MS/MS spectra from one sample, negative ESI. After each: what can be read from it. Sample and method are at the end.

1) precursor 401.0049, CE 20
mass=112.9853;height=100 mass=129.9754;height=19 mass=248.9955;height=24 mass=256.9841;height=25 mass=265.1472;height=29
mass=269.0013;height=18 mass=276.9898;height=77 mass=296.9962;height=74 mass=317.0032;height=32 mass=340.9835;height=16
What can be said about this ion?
Precursor loses C2H4O2 to 340.9835. No confident formula. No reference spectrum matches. Observed at 16.7 min.

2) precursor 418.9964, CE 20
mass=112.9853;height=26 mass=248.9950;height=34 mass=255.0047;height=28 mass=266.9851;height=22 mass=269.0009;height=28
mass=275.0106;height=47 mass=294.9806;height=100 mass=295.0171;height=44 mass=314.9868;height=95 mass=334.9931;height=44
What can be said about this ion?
Likely metal adduct ion. Estimated probability 0.58. Observed at 16.7 min.

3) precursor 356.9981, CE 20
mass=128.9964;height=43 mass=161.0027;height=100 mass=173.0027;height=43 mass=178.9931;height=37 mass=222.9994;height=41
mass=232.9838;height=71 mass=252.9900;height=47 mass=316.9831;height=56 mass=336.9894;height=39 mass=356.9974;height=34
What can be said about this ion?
No confident formula. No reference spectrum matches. Observed at 16.7 min.

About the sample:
Species: Homo sapiens
Instrument: Thermo Orbitrap Fusion Lumos Tribrid
Preparation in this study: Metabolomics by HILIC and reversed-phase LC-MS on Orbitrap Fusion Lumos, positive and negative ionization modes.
This injection: method: reversed-phase negative mode; material: CAR-T cells; health: leukemia, short-term responder to CD19 CAR T therapy; treatment: untreated control; outcome: Short term responders
Study: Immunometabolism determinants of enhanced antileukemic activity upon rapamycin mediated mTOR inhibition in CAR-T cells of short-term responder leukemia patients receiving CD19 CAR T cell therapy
